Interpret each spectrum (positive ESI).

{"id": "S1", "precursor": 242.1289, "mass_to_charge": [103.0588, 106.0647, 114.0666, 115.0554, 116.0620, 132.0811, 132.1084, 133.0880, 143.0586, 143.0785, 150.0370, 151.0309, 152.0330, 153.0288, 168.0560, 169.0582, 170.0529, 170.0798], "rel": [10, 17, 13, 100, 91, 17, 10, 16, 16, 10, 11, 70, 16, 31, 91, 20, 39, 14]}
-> [M+H]+ of C13H20ClNO: threo-Dihydrobupropion, CC(NC(C)(C)C)C(O)c1cccc(Cl)c1. tR 3.3 min.

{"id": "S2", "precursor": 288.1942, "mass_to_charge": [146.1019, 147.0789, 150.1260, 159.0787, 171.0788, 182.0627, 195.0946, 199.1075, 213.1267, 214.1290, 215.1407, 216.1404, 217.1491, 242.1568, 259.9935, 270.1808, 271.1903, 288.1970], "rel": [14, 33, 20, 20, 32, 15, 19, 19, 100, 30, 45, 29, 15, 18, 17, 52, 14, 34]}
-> Best ion formula, uncertain: C18H26NO2+. Much of the strong signal is not assigned to this ion. tR 4.1 min.

{"id": "S3", "precursor": 948.6522, "mass_to_charge": [230.1471, 337.2516, 412.2784, 413.2887, 430.2896, 431.2987, 448.3007, 449.3051, 450.3169, 466.3154, 466.4037, 467.3190, 468.3171, 469.3174, 483.3423, 488.2943, 931.6202, 932.6386], "rel": [3, 4, 10, 6, 27, 7, 28, 7, 3, 100, 3, 34, 13, 4, 9, 9, 8, 4], "ann": ["", "", "", "C23H41O6+", "C21H40N3O6+", "", "", "", "", "C26H44NO6+", "", "", "C22H46NO9+", "C26H45O7+", "C26H47N2O6+", "", "", ""]}
-> [2M+NH4]+ of C26H43NO6; a weak lead is glycocholic acid, CC(CCC(=O)NCC(=O)O)C1CCC2C3C(O)CC4CC(O)CCC4(C)C3CC(O)C12C or something close to it. Another ion of the same compound would help confirm this. tR 4.7 min.

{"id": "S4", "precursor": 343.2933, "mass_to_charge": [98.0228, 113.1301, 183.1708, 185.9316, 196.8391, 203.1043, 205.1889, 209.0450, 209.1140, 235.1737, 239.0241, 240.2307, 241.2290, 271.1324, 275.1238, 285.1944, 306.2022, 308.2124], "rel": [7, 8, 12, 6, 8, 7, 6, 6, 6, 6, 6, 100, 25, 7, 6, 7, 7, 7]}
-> Best ion formula, uncertain: C19H39N2O3+. tR 4.8 min.

{"id": "S5", "precursor": 426.3198, "mass_to_charge": [119.0895, 145.1019, 159.1202, 161.1323, 199.1462, 201.1616, 213.1605, 214.1683, 215.1808, 227.1426, 245.1475, 247.1681, 261.1816, 273.1800, 337.2506, 355.2616, 356.2632, 373.2743], "rel": [9, 8, 9, 13, 11, 7, 8, 10, 7, 9, 20, 11, 12, 15, 9, 100, 19, 12], "ann": ["", "C11H13+", "", "C12H17+", "", "", "", "", "", "C16H19O+", "", "", "", "", "", "C24H35O2+", "", "C24H37O3+"]}
-> [M+NH4]+ of C24H40O5; a weak lead is cholic acid, CC(CCC(=O)O)C1CCC2C3C(O)CC4CC(O)CCC4(C)C3CC(O)C12C or something close to it. Likely class: Steroids and steroid derivatives. tR 5.1 min.
Ranked candidates for C24H40O5 [M+NH4]+: cholic acid, CC(CCC(=O)O)C1CCC2C3C(O)CC4CC(O)CCC4(C)C3CC(O)C12C: 25%; Muricholic acid, CC(CCC(=O)O)C1CCC2C3C(O)C(O)C4CC(O)CCC4(C)C3CCC12C: 21%; 1,3,12-Trihydroxycholan-24-oic acid, CC(CCC(=O)O)C1CCC2C3CCC4CC(O)CC(O)C4(C)C3CC(O)C12C: 10%; CC(CCC(=O)O)C1CC(O)C2C3CCC4CC(O)CCC4(C)C3C(O)CC12C: 5%; avicholic acid, CC(CCC(=O)O)C1C(O)CC2C3C(O)CC4CC(O)CCC4(C)C3CCC21C: 3%; other: 36%

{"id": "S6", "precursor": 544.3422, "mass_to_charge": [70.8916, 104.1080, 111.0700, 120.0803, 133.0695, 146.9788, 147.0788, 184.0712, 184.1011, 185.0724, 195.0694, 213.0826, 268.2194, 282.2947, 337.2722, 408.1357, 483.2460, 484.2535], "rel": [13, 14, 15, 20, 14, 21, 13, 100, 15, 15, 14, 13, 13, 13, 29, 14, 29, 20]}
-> Best ion formula, uncertain: C28H51NO7P+. A better scan would help confirm this. tR 5.8 min.

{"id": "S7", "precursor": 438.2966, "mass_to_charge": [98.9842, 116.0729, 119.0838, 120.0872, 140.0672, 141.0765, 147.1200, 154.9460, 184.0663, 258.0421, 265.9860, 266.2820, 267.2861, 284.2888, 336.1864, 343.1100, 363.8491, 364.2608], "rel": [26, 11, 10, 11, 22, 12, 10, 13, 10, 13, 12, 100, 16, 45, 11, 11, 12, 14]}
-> Best ion formula, uncertain: C21H45NO6P+. A better scan would help confirm this. tR 6.0 min.

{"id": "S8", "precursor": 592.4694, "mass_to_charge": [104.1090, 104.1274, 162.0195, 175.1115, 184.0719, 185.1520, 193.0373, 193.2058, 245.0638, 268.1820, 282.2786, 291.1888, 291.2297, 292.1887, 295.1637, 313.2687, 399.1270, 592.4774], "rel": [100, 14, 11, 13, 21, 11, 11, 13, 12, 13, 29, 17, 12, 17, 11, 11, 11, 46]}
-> Best ion formula, uncertain: C32H67NO6P+. tR 6.0 min.

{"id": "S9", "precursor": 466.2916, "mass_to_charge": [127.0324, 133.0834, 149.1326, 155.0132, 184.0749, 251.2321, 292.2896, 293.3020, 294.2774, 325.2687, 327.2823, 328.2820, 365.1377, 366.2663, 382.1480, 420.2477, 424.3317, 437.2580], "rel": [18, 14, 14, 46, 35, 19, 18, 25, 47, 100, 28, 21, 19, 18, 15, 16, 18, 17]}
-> Best ion formula, uncertain: C22H45NO7P+. A better scan would help confirm this. tR 6.1 min.

{"id": "S10", "precursor": 544.3371, "mass_to_charge": [104.1091, 124.9998, 126.1370, 129.0557, 133.0882, 146.9800, 184.0708, 185.0794, 291.2308, 339.2853, 364.2968, 442.2350, 459.2467, 484.1882, 485.2591, 486.2678, 487.2743, 528.3575], "rel": [37, 9, 5, 5, 6, 18, 100, 10, 9, 12, 5, 6, 11, 5, 53, 15, 6, 5], "ann": ["", "", "", "", "", "", "", "C7H14NaO4+", "", "C19H40NaO3+", "", "C20H38NNaO6P+", "C21H41NaO7P+", "", "", "", "", ""]}
-> Best ion formula, uncertain: C26H52NNaO7P+. Likely class: Glycerophospholipids. tR 6.3 min.

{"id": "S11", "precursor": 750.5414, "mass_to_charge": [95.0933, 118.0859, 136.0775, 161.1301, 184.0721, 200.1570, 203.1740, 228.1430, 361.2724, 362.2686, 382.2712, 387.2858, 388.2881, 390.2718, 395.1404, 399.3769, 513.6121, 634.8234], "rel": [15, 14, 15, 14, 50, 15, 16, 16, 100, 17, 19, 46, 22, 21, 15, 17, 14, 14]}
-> Best ion formula, uncertain: C43H77NO7P+. tR 6.5 min.

{"id": "S12", "precursor": 583.3240, "mass_to_charge": [98.1055, 98.9849, 109.0271, 123.1169, 137.1286, 155.0104, 166.0441, 167.0406, 253.1417, 267.2644, 273.0801, 299.0616, 313.2686, 328.1004, 341.3027, 342.3018, 370.7439, 431.2350], "rel": [10, 17, 10, 10, 11, 100, 10, 10, 10, 11, 10, 10, 10, 12, 21, 15, 10, 10], "ann": ["", "H4O4P+", "", "C9H15+", "", "C3H8O5P+", "", "", "", "", "", "", "", "", "", "", "", ""]}
-> Best ion formula, uncertain: C27H52O11P+. Another ion of the same compound would help confirm this. tR 6.6 min.

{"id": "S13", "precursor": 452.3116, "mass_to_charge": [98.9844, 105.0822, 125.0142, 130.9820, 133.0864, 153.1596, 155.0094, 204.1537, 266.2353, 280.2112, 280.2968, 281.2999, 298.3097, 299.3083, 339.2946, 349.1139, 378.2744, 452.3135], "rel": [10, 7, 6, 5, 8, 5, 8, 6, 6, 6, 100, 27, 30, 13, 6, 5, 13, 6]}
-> Best ion formula, uncertain: C22H47NO6P+. tR 6.6 min.

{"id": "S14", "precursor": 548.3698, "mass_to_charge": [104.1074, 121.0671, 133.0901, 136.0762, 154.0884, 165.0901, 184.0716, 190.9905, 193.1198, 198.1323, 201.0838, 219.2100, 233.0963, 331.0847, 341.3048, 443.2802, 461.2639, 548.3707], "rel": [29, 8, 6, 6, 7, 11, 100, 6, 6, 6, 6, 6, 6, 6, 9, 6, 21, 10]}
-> Composition C28H55NO7P+; not identified further. tR 6.6 min.

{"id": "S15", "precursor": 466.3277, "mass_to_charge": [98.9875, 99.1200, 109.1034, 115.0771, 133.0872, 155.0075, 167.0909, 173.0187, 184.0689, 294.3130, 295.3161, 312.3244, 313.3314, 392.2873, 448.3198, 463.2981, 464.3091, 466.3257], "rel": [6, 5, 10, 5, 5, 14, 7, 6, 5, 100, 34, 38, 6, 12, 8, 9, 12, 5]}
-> Composition C23H49NO6P+; not identified further. tR 6.7 min.

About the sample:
Species: Homo sapiens
Mass spectrometer: maXis
Preparation in this study: Sputum metabolites extracted with ethyl acetate and methanol; LC-MS/MS on a maXis qTOF; molecular networking in GNPS.
Sample metadata: material: sputum; clinical group: cystic fibrosis
Data set: Rapid Response CF94
Accession: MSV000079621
